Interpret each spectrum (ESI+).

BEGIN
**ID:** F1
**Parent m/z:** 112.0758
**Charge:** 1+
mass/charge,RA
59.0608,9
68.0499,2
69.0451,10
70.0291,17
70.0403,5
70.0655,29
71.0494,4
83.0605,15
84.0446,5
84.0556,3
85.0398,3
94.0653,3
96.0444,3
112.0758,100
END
C6H10NO+; most likely C6H9NO as [M+H]+. No structure assigned. (p = 0.79). RT 344 s.
Peak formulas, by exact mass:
  112.0758 C6H10NO+ (precursor)
  96.0444 C5H6NO+ loss of CH4
  94.0653 C6H8N+ loss of H2O
  84.0446 C4H6NO+ loss of C2H4
  71.0494 C4H7O+ loss of C2H3N
  70.0655 C4H8N+ loss of C2H2O
  70.0291 C3H4NO+ loss of C3H6
  68.0499 C4H6N+ loss of C2H4O

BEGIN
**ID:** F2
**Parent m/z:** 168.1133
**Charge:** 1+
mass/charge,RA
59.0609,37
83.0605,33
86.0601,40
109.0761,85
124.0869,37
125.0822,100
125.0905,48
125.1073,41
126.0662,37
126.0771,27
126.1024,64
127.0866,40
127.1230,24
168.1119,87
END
Neutral losses: C2H2O to 126.1024, C3H6 to 126.0662, HNCO to 125.1073. RT 349 s.

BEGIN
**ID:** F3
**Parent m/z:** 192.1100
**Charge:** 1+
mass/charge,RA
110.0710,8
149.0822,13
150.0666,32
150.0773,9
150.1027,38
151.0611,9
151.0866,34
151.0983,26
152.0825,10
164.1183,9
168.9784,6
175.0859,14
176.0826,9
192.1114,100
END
No annotation. RT 320 s.

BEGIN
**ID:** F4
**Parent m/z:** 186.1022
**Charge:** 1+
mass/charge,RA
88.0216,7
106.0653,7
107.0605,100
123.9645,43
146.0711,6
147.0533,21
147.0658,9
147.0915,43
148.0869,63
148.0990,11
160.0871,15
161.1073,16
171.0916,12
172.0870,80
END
Candidate ion formulas, none certain: C11H12N3+ 0.51. If right, neutral C11H11N3, [M+H]+. If C11H12N3+: peaks explained: 172.0870 C10H10N3+, 160.0871 C9H10N3+, 148.0869 C8H10N3+, 147.0915 C9H11N2+, 146.0711 C8H8N3+, 107.0605 C6H7N2+, 106.0653 C7H8N+. RT 345 s.

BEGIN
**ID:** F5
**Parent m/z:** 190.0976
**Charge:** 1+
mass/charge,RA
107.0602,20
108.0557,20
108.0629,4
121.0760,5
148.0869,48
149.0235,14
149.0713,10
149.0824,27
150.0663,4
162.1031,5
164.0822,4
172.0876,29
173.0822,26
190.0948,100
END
Neutral losses: H2O to 172.0876, C2H2O to 148.0869. RT 322 s.

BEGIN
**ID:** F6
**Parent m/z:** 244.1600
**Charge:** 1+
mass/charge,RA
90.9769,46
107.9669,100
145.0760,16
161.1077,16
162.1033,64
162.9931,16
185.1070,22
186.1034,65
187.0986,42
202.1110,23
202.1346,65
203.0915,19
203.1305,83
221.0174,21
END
Unknown. RT 349 s.

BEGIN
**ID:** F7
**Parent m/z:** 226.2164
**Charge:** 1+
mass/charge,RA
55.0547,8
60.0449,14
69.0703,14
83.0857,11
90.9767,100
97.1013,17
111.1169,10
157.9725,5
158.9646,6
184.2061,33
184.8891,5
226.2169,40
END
Ion formula probably C14H28NO+. RT 346 s.

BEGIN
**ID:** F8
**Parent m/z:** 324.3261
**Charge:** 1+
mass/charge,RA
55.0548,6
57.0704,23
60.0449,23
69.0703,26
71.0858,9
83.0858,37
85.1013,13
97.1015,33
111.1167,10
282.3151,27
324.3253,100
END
Not annotated. RT 349 s.

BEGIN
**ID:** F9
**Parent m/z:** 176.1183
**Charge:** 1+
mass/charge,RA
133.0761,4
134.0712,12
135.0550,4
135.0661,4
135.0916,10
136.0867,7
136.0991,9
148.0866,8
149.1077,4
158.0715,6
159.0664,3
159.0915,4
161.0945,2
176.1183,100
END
Ion formula probably C10H14N3+. This spectrum alone may not be enough to confirm it. (p = 0.84). RT 346 s.
Peak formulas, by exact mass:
  176.1183 C10H14N3+ (precursor)
  161.0945 C9H11N3+•
  159.0915 C10H11N2+ loss of NH3
  149.1077 C9H13N2+ loss of HCN
  148.0866 C8H10N3+ loss of C2H4
  136.0991 C8H12N2+•
  136.0867 C7H10N3+ loss of C3H4
  135.0916 C8H11N2+ loss of C2H3N
  134.0712 C7H8N3+ loss of C3H6
  133.0761 C8H9N2+ loss of C2H5N

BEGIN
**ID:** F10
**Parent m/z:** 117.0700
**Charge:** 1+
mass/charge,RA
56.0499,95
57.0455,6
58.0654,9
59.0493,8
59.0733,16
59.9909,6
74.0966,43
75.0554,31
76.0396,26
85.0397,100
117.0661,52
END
Unassigned. RT 342 s.

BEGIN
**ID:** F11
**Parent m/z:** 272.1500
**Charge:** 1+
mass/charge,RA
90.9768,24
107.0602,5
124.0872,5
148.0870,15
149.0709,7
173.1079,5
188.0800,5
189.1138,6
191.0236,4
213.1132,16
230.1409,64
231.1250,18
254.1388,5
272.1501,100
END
Neutral losses: C2H2O to 230.1409. RT 349 s.

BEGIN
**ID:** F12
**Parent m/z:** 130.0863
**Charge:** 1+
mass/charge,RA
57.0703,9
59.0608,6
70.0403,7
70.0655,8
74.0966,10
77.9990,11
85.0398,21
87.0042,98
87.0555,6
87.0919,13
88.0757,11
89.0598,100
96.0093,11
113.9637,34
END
Composition C6H12NO2+; not identified further. RT 343 s.

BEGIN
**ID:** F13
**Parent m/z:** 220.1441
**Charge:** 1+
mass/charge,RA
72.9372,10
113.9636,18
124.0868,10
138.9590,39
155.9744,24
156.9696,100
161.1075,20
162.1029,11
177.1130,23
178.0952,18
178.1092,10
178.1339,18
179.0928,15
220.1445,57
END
Ion formula probably C12H18N3O+. This spectrum alone may not be enough to confirm it. Much of the strong signal is not assigned to this ion. RT 346 s.

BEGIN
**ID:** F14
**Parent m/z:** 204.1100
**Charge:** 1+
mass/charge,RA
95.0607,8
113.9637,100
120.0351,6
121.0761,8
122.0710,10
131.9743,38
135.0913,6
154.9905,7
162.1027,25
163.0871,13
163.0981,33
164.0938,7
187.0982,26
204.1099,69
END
No annotation. RT 324 s.

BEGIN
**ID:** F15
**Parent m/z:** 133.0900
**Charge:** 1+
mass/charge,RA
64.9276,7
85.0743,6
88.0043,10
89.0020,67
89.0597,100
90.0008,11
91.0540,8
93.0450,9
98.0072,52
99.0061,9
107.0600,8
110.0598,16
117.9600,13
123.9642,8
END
No annotation. RT 340 s.

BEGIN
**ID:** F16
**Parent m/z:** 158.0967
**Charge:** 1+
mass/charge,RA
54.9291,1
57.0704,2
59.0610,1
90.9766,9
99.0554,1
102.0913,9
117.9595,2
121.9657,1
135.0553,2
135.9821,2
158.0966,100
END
Unknown. RT 343 s.

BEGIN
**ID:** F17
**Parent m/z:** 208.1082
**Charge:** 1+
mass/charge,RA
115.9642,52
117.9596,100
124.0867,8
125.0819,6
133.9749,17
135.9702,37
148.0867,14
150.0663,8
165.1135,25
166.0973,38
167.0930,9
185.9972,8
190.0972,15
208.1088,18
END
Composition C10H14N3O2+; not identified further. This ion alone may not settle the call. Much of the strong signal is not assigned to this ion. RT 323 s.

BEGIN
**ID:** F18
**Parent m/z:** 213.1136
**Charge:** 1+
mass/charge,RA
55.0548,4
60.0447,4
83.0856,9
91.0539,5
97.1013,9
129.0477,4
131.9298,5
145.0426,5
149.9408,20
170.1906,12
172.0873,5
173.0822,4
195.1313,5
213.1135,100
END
Composition C12H13N4+; not identified further. This ion alone may not settle the call. RT 345 s.

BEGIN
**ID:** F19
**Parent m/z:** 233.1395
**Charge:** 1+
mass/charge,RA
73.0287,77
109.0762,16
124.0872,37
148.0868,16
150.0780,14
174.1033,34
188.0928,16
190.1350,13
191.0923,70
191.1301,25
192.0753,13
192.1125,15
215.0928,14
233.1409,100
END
Neutral losses: C2H2O to 191.1301, C3H6 to 191.0923, HNCO to 190.1350. RT 346 s.

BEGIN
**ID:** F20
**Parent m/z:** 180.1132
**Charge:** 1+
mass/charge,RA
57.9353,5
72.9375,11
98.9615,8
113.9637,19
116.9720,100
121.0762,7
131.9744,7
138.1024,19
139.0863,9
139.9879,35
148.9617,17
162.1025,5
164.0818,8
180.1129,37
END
Composition C9H14N3O+; not identified further. This ion alone may not settle the call. Much of the strong signal is not assigned to this ion. RT 343 s.

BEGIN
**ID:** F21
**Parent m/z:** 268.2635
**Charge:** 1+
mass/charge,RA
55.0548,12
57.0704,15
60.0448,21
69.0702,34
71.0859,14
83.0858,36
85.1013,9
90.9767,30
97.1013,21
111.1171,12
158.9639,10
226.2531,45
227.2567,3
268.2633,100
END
Ion formula probably C17H34NO+. (p = 0.88). RT 348 s.
Peak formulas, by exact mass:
  268.2633 C17H34NO+ (precursor)
  226.2531 C15H32N+ loss of C2H2O
  111.1171 C8H15+
  97.1013 C7H13+
  85.1013 C6H13+
  83.0858 C6H11+
  71.0859 C5H11+
  69.0702 C5H9+
  60.0448 C2H6NO+
  57.0704 C4H9+
  55.0548 C4H7+

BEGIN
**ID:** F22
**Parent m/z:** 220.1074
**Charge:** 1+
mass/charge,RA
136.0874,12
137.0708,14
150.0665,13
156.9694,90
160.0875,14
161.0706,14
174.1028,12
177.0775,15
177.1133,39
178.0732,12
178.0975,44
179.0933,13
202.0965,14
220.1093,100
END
Neutral losses: H2O to 202.0965, C2H2O to 178.0975, CH2O2 to 174.1028, C2H4O2 to 160.0875. RT 344 s.

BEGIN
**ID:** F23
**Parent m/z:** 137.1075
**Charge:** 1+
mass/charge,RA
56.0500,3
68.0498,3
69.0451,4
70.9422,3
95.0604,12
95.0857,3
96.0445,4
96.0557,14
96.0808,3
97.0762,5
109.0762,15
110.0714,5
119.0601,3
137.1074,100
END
C8H13N2+; most likely C8H12N2 as [M+H]+. No structure assigned. (p = 0.72). RT 319 s.
Candidates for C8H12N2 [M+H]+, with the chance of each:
  2-ethyl-3,5-dimethylpyrazine, CCc1ncc(C)nc1C (0.12)
  2-Isopropyl-5-methylpyrazine, Cc1cnc(C(C)C)cn1 (0.12)
  2,3,5,6-Tetramethylpyrazine, Cc1nc(C)c(C)nc1C (0.09)
  none of these (0.67)
Peak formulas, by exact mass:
  137.1074 C8H13N2+ (precursor)
  109.0762 C6H9N2+ loss of C2H4
  97.0762 C5H9N2+ loss of C3H4
  96.0808 C6H10N+ loss of C2H3N
  95.0857 C7H11+ loss of CH2N2
  95.0604 C5H7N2+ loss of C3H6
  69.0451 C3H5N2+ loss of C5H8
  68.0498 C4H6N+ loss of C4H7N
  56.0500 C3H6N+ loss of C5H7N

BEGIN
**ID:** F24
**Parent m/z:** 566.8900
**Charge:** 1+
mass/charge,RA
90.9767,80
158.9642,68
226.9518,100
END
Reads as inorganic or metal-containing ion. (p = 0.80). RT 350 s.

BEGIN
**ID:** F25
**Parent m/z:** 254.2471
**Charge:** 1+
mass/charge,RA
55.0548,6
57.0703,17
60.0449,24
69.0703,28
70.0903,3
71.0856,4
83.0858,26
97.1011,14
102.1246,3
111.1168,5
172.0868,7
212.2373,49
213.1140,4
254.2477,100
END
C16H32NO+; most likely C16H31NO as [M+H]+. No structure assigned. (p = 0.80). RT 346 s.
Peak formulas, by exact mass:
  254.2477 C16H32NO+ (precursor)
  212.2373 C14H30N+ loss of C2H2O
  111.1168 C8H15+
  97.1011 C7H13+
  83.0858 C6H11+
  71.0856 C5H11+
  69.0703 C5H9+
  60.0449 C2H6NO+
  57.0703 C4H9+
  55.0548 C4H7+

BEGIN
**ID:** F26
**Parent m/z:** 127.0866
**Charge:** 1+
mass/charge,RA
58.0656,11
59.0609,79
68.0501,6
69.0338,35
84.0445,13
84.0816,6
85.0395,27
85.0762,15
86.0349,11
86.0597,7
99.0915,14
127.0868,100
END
C6H11N2O+; most likely C6H10N2O as [M+H]+. No structure assigned. (p = 0.89). RT 324 s.
Candidates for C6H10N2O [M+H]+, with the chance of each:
  2,4-dimethyl-4,5-dihydro-1H-pyrimidin-6-one, CC1=NC(C)CC(=O)N1 (0.26)
  2-methyl-1,4,5,6-tetrahydro-1,3-diazepin-7-one, CC1=NCCCC(=O)N1 (0.06)
  none of these (0.68)
Peak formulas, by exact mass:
  127.0868 C6H11N2O+ (precursor)
  99.0915 C5H11N2+ loss of CO
  86.0597 C4H8NO+ loss of C2H3N
  85.0762 C4H9N2+ loss of C2H2O
  85.0395 C3H5N2O+ loss of C3H6
  84.0816 C5H10N+ loss of HNCO
  84.0445 C4H6NO+ loss of C2H5N
  69.0338 C4H5O+ loss of C2H6N2
  68.0501 C4H6N+ loss of C2H5NO
  59.0609 C2H7N2+ loss of C4H4O
  58.0656 C3H8N+ loss of C3H3NO

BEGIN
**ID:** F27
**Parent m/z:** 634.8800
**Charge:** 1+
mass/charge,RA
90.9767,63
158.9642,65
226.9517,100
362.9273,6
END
Reads as inorganic or metal-containing ion. (p = 0.80). RT 350 s.

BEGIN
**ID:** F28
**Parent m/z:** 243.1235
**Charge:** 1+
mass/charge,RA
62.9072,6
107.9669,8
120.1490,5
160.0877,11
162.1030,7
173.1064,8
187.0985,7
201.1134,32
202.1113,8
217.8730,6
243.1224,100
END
Candidate ion formulas, none certain: C13H15N4O+ 0.24. Neutral losses: C2H2O to 201.1134. RT 345 s.

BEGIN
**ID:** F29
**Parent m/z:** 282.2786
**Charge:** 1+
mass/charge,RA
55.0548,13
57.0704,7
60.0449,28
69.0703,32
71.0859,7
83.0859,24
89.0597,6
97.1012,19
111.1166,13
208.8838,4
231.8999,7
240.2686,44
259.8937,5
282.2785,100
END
Candidate ion formulas, none certain: C18H36NO+ 0.55. If C18H36NO+: assigned ions: 240.2686 C16H34N+, 111.1166 C8H15+, 97.1012 C7H13+, 83.0859 C6H11+, 71.0859 C5H11+, 69.0703 C5H9+, 60.0449 C2H6NO+, 57.0704 C4H9+, 55.0548 C4H7+. Neutral losses: C2H2O to 240.2686. RT 348 s.

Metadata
Mass spectrometer: Q Exactive
Sample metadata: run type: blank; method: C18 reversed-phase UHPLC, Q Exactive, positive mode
Data set: Lab Serum Samples - No Phree Kit 020520
